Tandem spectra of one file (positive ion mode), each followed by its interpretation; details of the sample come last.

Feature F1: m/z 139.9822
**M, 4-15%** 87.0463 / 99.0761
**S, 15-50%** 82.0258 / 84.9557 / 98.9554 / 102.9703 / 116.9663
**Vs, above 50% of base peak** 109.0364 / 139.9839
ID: Likely inorganic or metal-containing ion. A better scan would help confirm this. Retention time: 2.1 min.

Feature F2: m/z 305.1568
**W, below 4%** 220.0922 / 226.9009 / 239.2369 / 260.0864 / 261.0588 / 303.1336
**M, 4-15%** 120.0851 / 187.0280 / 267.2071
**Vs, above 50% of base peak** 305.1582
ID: Composition C12H26NaO7+; not identified further. This ion alone may not settle the call. Retention time: 2.2 min.

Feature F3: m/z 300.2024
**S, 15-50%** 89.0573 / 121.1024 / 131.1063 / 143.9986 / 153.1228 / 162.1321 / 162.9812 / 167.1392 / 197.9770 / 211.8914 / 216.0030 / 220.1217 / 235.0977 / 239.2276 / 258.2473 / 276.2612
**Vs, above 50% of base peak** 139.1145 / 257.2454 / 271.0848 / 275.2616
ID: Composition C12H30NO7+; not identified further. A better scan would help confirm this. Much of the strong signal is not assigned to this ion. Retention time: 2.3 min.

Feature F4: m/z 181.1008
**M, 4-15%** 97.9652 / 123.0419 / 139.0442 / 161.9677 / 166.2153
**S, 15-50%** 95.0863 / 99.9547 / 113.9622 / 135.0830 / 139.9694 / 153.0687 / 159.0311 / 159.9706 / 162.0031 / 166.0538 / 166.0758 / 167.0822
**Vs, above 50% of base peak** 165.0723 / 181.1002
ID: Neutral losses: C2H4 to 153.0687. Composition C14H13+; not identified further. A better scan would help confirm this. Much of the strong signal is not assigned to this ion. Retention time: 2.3 min.

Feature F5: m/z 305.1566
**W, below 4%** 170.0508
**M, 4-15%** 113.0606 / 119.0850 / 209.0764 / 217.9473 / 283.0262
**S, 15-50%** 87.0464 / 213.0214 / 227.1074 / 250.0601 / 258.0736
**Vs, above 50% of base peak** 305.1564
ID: Neutral losses: C6H6 to 227.1074. Tentative composition C12H26NaO7+. This ion alone may not settle the call. Retention time: 2.1 min.

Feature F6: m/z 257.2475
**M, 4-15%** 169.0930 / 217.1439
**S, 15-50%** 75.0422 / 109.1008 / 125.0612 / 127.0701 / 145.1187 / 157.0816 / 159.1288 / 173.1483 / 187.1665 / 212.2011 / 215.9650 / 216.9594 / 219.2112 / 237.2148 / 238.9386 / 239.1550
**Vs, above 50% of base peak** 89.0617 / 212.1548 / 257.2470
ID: Tentative composition C16H33O2+. Much of the strong signal is not assigned to this ion. Retention time: 2.1 min.

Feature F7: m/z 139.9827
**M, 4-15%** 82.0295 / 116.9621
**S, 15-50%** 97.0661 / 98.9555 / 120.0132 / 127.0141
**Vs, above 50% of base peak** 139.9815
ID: Likely inorganic or metal-containing ion. A better scan would help confirm this. Retention time: 2.1 min.

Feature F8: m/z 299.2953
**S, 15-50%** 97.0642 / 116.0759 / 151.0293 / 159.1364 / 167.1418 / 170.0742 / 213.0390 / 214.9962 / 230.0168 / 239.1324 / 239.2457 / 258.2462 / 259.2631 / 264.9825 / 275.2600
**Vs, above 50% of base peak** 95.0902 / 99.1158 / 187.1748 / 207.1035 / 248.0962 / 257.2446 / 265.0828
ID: Tentative composition C19H39O2+. Much of the strong signal is not assigned to this ion. Retention time: 2.4 min.

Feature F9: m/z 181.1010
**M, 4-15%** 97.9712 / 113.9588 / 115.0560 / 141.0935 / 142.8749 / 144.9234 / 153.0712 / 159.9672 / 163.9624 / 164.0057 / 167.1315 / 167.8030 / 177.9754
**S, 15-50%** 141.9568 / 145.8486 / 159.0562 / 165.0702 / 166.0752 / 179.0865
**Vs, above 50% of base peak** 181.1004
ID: Composition C14H13+; not identified further. A better scan would help confirm this. Retention time: 2.4 min.

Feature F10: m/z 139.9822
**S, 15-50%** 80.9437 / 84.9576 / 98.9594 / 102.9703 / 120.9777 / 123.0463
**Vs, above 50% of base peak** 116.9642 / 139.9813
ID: Likely inorganic or metal-containing ion. A better scan would help confirm this. Retention time: 1.9 min.

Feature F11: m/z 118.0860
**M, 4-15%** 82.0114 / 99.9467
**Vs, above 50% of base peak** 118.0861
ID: Tentative composition C5H12NO2+. A better scan would help confirm this. Retention time: 2.3 min.

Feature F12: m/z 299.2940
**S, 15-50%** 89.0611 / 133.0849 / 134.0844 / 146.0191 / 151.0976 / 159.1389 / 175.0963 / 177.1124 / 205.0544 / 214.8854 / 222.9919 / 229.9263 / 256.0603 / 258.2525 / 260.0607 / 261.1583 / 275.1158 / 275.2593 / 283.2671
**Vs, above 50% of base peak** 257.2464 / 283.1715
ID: Neutral losses: C3H6 to 257.2464. Fragments: 257.2464 C16H33O2+, 159.1389 C9H19O2+. Tentative composition C19H39O2+. Much of the strong signal is not assigned to this ion. Retention time: 2.2 min.

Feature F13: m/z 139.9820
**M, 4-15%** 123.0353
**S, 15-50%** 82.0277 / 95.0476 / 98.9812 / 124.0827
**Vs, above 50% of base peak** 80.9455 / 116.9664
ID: Likely inorganic or metal-containing ion. Retention time: 2.3 min.

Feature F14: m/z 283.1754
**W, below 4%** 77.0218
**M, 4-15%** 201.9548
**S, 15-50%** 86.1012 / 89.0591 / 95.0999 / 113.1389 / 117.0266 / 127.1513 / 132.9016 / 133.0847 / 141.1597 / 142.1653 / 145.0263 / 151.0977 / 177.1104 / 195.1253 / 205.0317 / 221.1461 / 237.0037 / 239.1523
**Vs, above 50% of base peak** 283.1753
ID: Peaks explained: 177.1104 C8H17O4+, 151.0977 C6H15O4+, 133.0847 C6H13O3+, 89.0591 C4H9O2+, 77.0218 C2H5O3+. Tentatively Hexaethylene glycol, OCCOCCOCCOCCOCCOCCO (C12H26O7, [M+H]+). Much of the strong signal is not assigned to this ion. Retention time: 2.2 min.

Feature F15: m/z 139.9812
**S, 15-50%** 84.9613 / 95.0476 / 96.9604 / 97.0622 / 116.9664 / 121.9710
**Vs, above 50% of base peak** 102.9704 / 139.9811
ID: Likely inorganic or metal-containing ion. Retention time: 1.7 min.

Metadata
Study organism: Homo sapiens
MS platform: maXis
Run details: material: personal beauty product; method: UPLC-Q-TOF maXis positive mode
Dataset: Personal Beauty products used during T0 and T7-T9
